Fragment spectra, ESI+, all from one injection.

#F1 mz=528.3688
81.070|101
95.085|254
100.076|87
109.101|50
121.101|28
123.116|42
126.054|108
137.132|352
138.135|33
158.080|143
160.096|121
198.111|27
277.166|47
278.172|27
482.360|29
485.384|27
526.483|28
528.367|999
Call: Best ion formula, uncertain: C32H50NO5+. Estimated probability 0.63. tR 16.9 min.
Assigned peaks: m/z 528.367 precursor; m/z 482.360 C31H48NO3+ (CH2O2 lost); m/z 198.111 C10H16NO3+; m/z 160.096 C7H14NO3+; m/z 158.080 C7H12NO3+; m/z 126.054 C6H8NO2+; m/z 109.101 C8H13+; m/z 100.076 C5H10NO+; m/z 95.085 C7H11+; m/z 81.070 C6H9+

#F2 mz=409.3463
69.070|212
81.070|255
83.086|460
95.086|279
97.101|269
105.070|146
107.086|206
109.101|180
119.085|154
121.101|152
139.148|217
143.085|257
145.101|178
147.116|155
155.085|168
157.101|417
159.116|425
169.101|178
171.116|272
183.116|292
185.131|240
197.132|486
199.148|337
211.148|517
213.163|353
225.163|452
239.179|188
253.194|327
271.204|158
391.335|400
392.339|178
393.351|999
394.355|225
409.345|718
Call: The ion is C29H45O+. Class: Steroids and steroid derivatives. Estimated probability 0.99. tR 16.9 min.
Assigned peaks: m/z 409.345 precursor; m/z 391.335 C29H43+ (H2O lost); m/z 271.204 C19H27O+ (C10H18 lost); m/z 253.194 C19H25+ (C10H20O lost); m/z 239.179 C18H23+ (C11H22O lost); m/z 225.163 C17H21+ (C12H24O lost); m/z 213.163 C16H21+ (C13H24O lost); m/z 211.148 C16H19+ (C13H26O lost); m/z 199.148 C15H19+; m/z 197.132 C15H17+; m/z 185.131 C14H17+; m/z 183.116 C14H15+; m/z 171.116 C13H15+; m/z 169.101 C13H13+; m/z 159.116 C12H15+; m/z 157.101 C12H13+; m/z 155.085 C12H11+; m/z 147.116 C11H15+; m/z 145.101 C11H13+; m/z 143.085 C11H11+; m/z 139.148 C10H19+; m/z 119.085 C9H11+; m/z 109.101 C8H13+; m/z 107.086 C8H11+; m/z 105.070 C8H9+; m/z 97.101 C7H13+; m/z 95.086 C7H11+; m/z 83.086 C6H11+; m/z 81.070 C6H9+; m/z 69.070 C5H9+

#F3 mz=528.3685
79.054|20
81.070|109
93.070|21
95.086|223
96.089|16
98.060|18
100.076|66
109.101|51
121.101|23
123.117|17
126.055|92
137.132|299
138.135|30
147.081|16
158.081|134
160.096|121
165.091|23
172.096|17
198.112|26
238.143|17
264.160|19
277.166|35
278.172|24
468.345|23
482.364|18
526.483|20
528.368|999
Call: Best ion formula, uncertain: C32H50NO5+. Estimated probability 0.63. tR 16.9 min.
Assigned peaks: m/z 528.368 precursor; m/z 482.364 C31H48NO3+ (CH2O2 lost); m/z 468.345 C30H46NO3+ (C2H4O2 lost); m/z 264.160 C15H22NO3+; m/z 238.143 C13H20NO3+; m/z 198.112 C10H16NO3+; m/z 172.096 C8H14NO3+; m/z 165.091 C10H13O2+; m/z 160.096 C7H14NO3+; m/z 158.081 C7H12NO3+; m/z 147.081 C10H11O+; m/z 126.055 C6H8NO2+; m/z 109.101 C8H13+; m/z 100.076 C5H10NO+; m/z 98.060 C5H8NO+; m/z 95.086 C7H11+; m/z 93.070 C7H9+; m/z 81.070 C6H9+; m/z 79.054 C6H7+

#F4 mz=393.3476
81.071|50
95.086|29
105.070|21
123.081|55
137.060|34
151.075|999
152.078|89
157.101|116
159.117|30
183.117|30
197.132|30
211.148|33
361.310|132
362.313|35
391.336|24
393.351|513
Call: Best ion formula, uncertain: C29H45+. A better scan would help confirm this. Much of the strong signal is not assigned to this ion. tR 16.9 min.

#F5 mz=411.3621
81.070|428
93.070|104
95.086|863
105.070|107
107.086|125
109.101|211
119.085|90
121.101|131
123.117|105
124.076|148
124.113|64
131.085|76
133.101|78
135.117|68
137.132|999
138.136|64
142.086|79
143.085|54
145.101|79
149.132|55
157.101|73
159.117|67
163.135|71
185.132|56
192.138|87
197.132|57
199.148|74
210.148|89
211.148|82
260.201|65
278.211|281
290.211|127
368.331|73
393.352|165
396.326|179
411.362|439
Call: Ion C29H47O+, likely [M+H]+ of C29H46O; structure open. Estimated probability 0.72. tR 16.9 min.
Assigned peaks: m/z 411.362 precursor; m/z 393.352 C29H45+ (H2O lost); m/z 211.148 C16H19+; m/z 199.148 C15H19+; m/z 197.132 C15H17+; m/z 185.132 C14H17+; m/z 159.117 C12H15+; m/z 157.101 C12H13+; m/z 149.132 C11H17+; m/z 145.101 C11H13+; m/z 143.085 C11H11+; m/z 131.085 C10H11+; m/z 119.085 C9H11+; m/z 109.101 C8H13+; m/z 107.086 C8H11+; m/z 105.070 C8H9+; m/z 95.086 C7H11+; m/z 93.070 C7H9+; m/z 81.070 C6H9+

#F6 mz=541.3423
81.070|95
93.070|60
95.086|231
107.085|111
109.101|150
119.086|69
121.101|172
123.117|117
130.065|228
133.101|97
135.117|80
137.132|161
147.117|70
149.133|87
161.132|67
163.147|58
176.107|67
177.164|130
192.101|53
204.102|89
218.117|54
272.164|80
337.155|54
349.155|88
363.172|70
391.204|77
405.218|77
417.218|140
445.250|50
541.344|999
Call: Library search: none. No confident formula. Small ions: 161.132 C12H17+, 149.133 C11H17+, 147.117 C11H15+, 130.065 C9H8N+, 119.086 C9H11+, 109.101 C8H13+, 107.085 C8H11+, 95.086 C7H11+, 93.070 C7H9+, 81.070 C6H9+. Possible markers: 130.065 (indole methylene). tR 17.0 min.

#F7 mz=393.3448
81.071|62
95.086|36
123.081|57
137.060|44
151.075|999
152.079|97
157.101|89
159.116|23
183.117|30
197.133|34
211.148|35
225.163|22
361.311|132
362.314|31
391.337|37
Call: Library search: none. Candidate ion formulas, none certain: C24H45N2O2+ 0.20. Small ions: 157.101 C12H13+, 81.071 C6H9+. tR 17.0 min.

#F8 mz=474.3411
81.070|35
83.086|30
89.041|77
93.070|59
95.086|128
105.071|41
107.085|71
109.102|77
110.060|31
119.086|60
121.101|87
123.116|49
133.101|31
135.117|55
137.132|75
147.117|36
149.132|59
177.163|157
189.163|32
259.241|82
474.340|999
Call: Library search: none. Candidate ion formulas, none certain: C25H48NO7+ 0.58. Under C25H48NO7+: assigned ions: 259.241 C19H31+, 189.163 C14H21+, 177.163 C13H21+, 149.132 C11H17+, 147.117 C11H15+, 119.086 C9H11+, 110.060 C6H8NO+, 109.102 C8H13+, 107.085 C8H11+, 105.071 C8H9+, 95.086 C7H11+, 93.070 C7H9+, 83.086 C6H11+, 81.070 C6H9+. tR 17.0 min.

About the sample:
Organism: Tethya (sponge)
This injection: material: frozen sponge tissue; extract: dichloromethane-methanol (1:1); method: C18 reversed phase, positive ESI, Bruker ImpactII Qq-TOF; setting: Solomon Islands
Study: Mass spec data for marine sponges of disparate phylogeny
Keywords: Marine sponge, Natural products
Accession: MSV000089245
